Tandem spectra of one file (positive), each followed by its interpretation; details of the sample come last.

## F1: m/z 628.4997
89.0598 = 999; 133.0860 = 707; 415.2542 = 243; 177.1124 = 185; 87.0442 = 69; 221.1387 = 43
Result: Tentatively CCCCCCCCCCCCCCOCCOCCOCCOCCOCCOCCOCCOCCOCCO or a related isomer (C32H66O10, [M+NH4]+). Likely class: Organooxygen compounds. Estimated probability 0.66. It comes off at 6.3 min.
Structure candidates for C32H66O10 [M+NH4]+, most likely first: 0.66 CCCCCCCCCCCCCCOCCOCCOCCOCCOCCOCCOCCOCCOCCO | 0.34 not listed
Annotated peaks: 415.2542 = C18H39O10+ | 221.1387 = C10H21O5+ | 177.1124 = C8H17O4+ | 133.0860 = C6H13O3+ | 89.0598 = C4H9O2+ | 87.0442 = C4H7O2+

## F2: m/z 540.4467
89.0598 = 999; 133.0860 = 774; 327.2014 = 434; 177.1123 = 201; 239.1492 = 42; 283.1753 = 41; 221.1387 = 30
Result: Tentatively CCCCCCCCCCCCCCOCCOCCOCCOCCOCCOCCOCCO or a related isomer (C28H58O8, [M+NH4]+). Estimated probability 0.61. It comes off at 6.3 min.
Structure candidates for C28H58O8 [M+NH4]+, most likely first: 0.61 CCCCCCCCCCCCCCOCCOCCOCCOCCOCCOCCOCCO | 0.39 not listed
Annotated peaks: 327.2014 = C14H31O8+ | 283.1753 = C12H27O7+ | 239.1492 = C10H23O6+

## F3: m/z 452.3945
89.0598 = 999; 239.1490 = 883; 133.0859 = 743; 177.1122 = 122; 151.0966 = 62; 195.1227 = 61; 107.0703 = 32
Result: [M+NH4]+ of C24H50O6; probably CCCCCCCCCCCCCCOCCOCCOCCOCCOCCO or a near isomer. Estimated probability 0.75. It comes off at 6.4 min.
Structure candidates for C24H50O6 [M+NH4]+, most likely first: 0.75 CCCCCCCCCCCCCCOCCOCCOCCOCCOCCO | 0.25 not listed
Annotated peaks: 239.1490 = C10H23O6+ | 195.1227 = C8H19O5+ | 151.0966 = C6H15O4+

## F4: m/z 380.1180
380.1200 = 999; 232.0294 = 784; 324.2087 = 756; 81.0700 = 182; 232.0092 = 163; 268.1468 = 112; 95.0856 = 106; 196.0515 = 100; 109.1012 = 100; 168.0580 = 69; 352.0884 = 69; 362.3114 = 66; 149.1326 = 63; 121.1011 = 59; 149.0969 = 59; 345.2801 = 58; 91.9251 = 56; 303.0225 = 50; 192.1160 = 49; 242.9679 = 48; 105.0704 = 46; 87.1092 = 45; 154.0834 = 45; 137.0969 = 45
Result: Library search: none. Formula: undetermined. By mass alone: 149.1326 C11H17+, 121.1011 C9H13+, 109.1012 C8H13+, 105.0704 C8H9+, 95.0856 C7H11+, 81.0700 C6H9+. It comes off at 6.4 min.

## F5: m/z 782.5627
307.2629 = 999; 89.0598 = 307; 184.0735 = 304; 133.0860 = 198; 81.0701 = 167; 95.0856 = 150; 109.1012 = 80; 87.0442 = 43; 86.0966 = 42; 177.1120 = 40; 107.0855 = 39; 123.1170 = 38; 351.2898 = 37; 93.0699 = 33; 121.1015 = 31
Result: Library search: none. Formula: undetermined. By mass alone: 133.0860 C6H13O3+, 109.1012 C8H13+, 95.0856 C7H11+, 89.0598 C4H9O2+, 81.0701 C6H9+. Commonly read as 133.0860 (polyethylene glycol unit), 89.0598 (polyethylene glycol unit), though other structures fit. It comes off at 6.3 min.

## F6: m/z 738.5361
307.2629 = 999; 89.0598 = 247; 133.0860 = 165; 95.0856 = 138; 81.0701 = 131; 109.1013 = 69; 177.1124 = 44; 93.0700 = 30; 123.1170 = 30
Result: Tentatively CCCCCC=CCC=CCCCCCCCC(=O)OCCOCCOCCOCCOCCOCCOCCOCCOCCOCCO or a related isomer (C38H72O12, [M+NH4]+). Estimated probability 0.66. It comes off at 6.3 min.
Structure candidates for C38H72O12 [M+NH4]+, most likely first: 0.66 CCCCCC=CCC=CCCCCCCCC(=O)OCCOCCOCCOCCOCCOCCOCCOCCOCCOCCO | 0.34 not listed
Annotated peaks: 307.2629 = C20H35O2+ | 177.1124 = C8H17O4+ | 133.0860 = C6H13O3+ | 109.1013 = C8H13+ | 95.0856 = C7H11+ | 89.0598 = C4H9O2+ | 81.0701 = C6H9+

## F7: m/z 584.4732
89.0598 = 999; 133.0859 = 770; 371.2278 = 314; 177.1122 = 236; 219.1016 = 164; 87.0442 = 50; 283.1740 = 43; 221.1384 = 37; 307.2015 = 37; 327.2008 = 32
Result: Tentatively CCCCCCCCCCCCCCOCCOCCOCCOCCOCCOCCOCCOCCO or a related isomer (C30H62O9, [M+NH4]+). Estimated probability 0.59. It comes off at 6.3 min.
Structure candidates for C30H62O9 [M+NH4]+, most likely first: 0.59 CCCCCCCCCCCCCCOCCOCCOCCOCCOCCOCCOCCOCCO | 0.41 not listed
Annotated peaks: 371.2278 = C16H35O9+ | 283.1740 = C12H27O7+ | 219.1016 = C13H15O3+ | 177.1122 = C8H17O4+ | 133.0859 = C6H13O3+ | 89.0598 = C4H9O2+ | 87.0442 = C4H7O2+

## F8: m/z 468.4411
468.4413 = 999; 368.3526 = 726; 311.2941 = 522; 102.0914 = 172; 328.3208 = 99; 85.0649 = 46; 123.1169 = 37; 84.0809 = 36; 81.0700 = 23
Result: [M+H]+ of C29H57NO3; probably CCCCCCCCCCCCCCCCCC(=O)OCCN1C(C)(C)CC(O)CC1(C)C or a near isomer. Likely class: Fatty Acyls. Estimated probability 0.71. It comes off at 6.4 min.
Structure candidates for C29H57NO3 [M+H]+, most likely first: 0.71 CCCCCCCCCCCCCCCCCC(=O)OCCN1C(C)(C)CC(O)CC1(C)C | 0.29 not listed
Annotated peaks: 468.4413 = C29H58NO3+ (precursor) | 368.3526 = C23H46NO2+ | 328.3208 = C20H42NO2+ | 311.2941 = C20H39O2+ | 123.1169 = C9H15+ | 102.0914 = C5H12NO+ | 85.0649 = C5H9O+ | 84.0809 = C5H10N+

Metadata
Species: Homo sapiens
Acquired on: Q Exactive
Study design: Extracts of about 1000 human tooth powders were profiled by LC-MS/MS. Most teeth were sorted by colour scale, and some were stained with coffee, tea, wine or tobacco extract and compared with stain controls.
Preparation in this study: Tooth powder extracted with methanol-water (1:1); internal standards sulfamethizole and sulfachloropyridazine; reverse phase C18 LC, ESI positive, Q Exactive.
Clinical group: no disease reported
Extract: methanol-water (1:1)
Material: tooth powder
Method: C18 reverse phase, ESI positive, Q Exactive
Title: phase2 1000 teeth
Repository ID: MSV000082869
